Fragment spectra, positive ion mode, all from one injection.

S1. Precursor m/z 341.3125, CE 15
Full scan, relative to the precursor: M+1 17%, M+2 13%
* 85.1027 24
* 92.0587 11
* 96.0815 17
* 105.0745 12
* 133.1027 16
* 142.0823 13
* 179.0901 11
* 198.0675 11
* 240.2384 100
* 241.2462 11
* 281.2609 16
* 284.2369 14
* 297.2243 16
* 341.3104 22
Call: Unassigned. It comes off at 828 s.

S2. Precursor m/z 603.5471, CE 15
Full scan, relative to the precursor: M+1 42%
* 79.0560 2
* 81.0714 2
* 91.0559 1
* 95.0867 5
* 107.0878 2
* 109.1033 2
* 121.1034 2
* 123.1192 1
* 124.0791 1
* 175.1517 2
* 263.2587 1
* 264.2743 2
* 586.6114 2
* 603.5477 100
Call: Unassigned. It comes off at 828 s.

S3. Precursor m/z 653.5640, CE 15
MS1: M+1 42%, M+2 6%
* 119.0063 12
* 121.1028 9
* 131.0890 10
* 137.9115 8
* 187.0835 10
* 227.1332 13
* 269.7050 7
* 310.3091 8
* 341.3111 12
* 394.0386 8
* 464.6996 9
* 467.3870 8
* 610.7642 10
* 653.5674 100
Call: Ion formula probably C42H78KO2+. Another ion of the same compound would help confirm this. It comes off at 830 s.

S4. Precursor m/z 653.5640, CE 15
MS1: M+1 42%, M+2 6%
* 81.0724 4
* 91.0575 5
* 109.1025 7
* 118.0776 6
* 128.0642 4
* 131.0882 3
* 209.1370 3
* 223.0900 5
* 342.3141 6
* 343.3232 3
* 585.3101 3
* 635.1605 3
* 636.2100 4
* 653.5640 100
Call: Ion formula probably C42H78KO2+. Another ion of the same compound would help confirm this. It comes off at 830 s.

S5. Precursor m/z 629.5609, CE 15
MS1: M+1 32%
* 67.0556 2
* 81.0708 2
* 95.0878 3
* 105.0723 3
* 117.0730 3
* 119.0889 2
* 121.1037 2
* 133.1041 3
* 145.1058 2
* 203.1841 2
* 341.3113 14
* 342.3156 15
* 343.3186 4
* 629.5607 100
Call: Unassigned. It comes off at 834 s.

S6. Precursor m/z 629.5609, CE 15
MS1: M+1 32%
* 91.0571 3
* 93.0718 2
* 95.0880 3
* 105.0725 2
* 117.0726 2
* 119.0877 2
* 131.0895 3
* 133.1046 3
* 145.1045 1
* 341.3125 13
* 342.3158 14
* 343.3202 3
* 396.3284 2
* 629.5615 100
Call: No annotation. It comes off at 835 s.

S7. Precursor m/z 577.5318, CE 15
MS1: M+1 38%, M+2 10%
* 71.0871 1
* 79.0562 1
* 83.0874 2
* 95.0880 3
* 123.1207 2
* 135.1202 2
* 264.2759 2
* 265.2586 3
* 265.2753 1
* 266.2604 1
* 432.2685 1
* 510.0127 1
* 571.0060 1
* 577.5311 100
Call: No confident match or formula. It comes off at 835 s.

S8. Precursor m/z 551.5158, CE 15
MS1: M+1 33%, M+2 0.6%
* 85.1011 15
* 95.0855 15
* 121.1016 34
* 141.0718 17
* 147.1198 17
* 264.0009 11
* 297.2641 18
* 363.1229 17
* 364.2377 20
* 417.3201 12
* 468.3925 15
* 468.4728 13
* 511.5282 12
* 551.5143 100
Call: No annotation. It comes off at 836 s.

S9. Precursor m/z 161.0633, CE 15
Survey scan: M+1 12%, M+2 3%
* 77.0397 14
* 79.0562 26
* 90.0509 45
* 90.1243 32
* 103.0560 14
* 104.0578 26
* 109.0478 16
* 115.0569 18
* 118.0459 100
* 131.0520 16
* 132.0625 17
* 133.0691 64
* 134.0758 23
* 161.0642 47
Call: Neutral losses: CO to 133.0691, CH2O to 131.0520, CH2O2 to 115.0569. Formula candidates: C7H13O2S+ 0.77. Assuming C7H13O2S+: peaks explained: 133.0691 C6H13OS+, 131.0520 C6H11OS+, 115.0569 C6H11S+, 103.0560 C5H11S+, 77.0397 C6H5+. It comes off at 837 s.

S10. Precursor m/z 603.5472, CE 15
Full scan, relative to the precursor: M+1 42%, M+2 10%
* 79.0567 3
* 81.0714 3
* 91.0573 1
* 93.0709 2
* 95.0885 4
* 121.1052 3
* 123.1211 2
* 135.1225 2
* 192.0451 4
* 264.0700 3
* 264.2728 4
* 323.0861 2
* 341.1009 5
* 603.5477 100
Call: Unassigned. It comes off at 839 s.

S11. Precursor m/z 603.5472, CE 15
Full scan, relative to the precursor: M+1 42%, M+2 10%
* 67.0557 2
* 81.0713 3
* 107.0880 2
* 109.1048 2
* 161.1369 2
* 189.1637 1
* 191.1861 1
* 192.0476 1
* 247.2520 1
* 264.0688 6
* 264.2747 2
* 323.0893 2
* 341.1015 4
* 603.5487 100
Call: No annotation. It comes off at 840 s.

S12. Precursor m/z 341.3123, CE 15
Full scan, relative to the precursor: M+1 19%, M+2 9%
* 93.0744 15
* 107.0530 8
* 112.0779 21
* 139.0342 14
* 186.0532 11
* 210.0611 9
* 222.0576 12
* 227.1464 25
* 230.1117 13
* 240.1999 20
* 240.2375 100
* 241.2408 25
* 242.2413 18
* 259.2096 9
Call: No annotation. It comes off at 840 s.

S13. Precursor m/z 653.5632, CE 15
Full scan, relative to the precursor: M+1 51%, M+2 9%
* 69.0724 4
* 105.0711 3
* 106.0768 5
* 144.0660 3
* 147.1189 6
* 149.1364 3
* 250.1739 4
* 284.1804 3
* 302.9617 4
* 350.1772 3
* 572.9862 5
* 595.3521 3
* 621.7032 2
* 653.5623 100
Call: Ion formula probably C42H78KO2+. Another ion of the same compound would help confirm this. It comes off at 841 s.

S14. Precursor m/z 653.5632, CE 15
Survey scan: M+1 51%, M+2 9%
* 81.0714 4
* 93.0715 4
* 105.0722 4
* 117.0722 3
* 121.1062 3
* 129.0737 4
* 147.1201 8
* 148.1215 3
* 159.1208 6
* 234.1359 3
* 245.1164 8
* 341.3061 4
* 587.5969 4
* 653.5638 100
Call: Ion formula probably C42H78KO2+. Another ion of the same compound would help confirm this. It comes off at 842 s.

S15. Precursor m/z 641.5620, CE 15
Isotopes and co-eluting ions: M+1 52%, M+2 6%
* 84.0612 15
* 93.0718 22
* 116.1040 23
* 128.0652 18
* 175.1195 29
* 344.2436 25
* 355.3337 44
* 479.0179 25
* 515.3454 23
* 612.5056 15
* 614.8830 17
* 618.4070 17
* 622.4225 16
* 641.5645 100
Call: No annotation. It comes off at 843 s.

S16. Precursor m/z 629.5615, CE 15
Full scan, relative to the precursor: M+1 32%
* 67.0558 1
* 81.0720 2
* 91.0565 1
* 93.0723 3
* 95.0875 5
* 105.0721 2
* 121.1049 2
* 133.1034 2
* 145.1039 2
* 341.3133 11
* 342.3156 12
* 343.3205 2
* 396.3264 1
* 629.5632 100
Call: Not annotated. It comes off at 845 s.

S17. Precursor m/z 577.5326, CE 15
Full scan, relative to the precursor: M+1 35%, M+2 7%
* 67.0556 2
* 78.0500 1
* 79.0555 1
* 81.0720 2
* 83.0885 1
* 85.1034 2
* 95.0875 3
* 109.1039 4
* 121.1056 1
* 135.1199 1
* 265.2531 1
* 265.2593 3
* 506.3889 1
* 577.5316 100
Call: No confident match or formula. It comes off at 845 s.

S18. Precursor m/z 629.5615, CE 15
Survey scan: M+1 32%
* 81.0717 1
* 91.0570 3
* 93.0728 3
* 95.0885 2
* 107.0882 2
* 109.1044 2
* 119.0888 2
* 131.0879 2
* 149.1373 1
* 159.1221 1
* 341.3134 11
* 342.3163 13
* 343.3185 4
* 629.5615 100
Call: No annotation. It comes off at 846 s.

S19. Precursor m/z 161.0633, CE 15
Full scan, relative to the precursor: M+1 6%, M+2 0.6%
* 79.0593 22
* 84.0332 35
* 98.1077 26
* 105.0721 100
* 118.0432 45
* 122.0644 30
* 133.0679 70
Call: Neutral losses: CO to 133.0679. Formula candidates: C7H13O2S+ 0.38. It comes off at 847 s.

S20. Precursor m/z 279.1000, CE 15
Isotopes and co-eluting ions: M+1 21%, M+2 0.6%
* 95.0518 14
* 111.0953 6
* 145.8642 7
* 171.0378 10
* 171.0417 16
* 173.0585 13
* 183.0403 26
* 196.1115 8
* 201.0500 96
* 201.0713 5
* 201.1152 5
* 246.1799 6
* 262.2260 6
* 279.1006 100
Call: Unknown. It comes off at 848 s.

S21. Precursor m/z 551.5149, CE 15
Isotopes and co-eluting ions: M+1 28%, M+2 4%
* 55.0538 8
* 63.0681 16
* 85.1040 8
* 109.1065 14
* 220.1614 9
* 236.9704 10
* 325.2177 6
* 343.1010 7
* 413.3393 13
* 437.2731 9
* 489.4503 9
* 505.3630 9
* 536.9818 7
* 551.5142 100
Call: No annotation. It comes off at 848 s.

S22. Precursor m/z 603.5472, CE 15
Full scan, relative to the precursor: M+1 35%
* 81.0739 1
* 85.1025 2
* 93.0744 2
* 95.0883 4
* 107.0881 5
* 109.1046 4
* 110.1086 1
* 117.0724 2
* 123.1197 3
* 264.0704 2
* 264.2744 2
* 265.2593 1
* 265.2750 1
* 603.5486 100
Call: Unassigned. It comes off at 849 s.

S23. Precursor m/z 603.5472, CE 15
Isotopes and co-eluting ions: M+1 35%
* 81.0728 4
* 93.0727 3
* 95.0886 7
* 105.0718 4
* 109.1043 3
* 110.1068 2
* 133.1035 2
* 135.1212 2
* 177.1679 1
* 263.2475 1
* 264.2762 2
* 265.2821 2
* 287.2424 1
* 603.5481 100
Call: Unassigned. It comes off at 851 s.

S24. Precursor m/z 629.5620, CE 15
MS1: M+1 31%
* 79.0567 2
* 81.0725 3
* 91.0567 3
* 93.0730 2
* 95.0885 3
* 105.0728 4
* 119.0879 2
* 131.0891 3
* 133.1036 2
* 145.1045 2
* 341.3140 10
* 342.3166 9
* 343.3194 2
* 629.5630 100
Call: No confident match or formula. It comes off at 856 s.

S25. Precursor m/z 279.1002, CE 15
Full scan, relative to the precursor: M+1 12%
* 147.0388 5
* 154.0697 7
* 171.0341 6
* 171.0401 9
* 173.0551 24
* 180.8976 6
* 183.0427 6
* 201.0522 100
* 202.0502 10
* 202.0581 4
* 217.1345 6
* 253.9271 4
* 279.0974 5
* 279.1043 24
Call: Neutral losses: C6H6 to 201.0522. Formula candidates: C10H19N2O5S+ 0.11. It comes off at 857 s.

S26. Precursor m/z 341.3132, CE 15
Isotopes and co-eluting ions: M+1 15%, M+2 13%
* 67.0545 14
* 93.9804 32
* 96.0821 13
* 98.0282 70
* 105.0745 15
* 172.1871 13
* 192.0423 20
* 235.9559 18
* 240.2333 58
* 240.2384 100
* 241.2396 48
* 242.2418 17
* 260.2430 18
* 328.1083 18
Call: Unknown. It comes off at 860 s.

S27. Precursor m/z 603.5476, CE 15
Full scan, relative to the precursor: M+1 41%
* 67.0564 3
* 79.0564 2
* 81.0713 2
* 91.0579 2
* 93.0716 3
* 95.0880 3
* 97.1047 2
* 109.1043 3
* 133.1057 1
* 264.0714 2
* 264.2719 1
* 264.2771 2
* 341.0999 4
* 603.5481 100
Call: No annotation. It comes off at 860 s.

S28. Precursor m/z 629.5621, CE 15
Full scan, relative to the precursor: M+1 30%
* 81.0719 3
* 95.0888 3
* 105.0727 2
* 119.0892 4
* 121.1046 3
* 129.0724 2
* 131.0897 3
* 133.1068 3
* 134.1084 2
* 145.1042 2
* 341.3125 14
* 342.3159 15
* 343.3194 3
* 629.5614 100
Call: Unknown. It comes off at 865 s.

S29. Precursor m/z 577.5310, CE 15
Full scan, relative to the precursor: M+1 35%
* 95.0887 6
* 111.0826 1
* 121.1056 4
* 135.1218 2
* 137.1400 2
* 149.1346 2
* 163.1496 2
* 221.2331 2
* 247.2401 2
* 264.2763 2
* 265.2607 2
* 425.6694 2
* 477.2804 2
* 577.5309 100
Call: Unassigned. It comes off at 866 s.

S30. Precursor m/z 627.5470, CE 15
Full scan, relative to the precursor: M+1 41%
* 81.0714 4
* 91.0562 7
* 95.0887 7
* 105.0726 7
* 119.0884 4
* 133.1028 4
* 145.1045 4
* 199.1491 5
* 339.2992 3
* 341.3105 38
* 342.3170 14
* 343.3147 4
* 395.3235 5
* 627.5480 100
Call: Not annotated. It comes off at 874 s.

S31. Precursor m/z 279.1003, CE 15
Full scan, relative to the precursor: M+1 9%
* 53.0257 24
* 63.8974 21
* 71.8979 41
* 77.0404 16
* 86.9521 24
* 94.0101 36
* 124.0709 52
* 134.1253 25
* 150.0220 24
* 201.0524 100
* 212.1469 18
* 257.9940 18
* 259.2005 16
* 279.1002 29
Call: Neutral losses: C6H6 to 201.0524. It comes off at 899 s.

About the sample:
MS platform: Waters SYNAPT G2-S
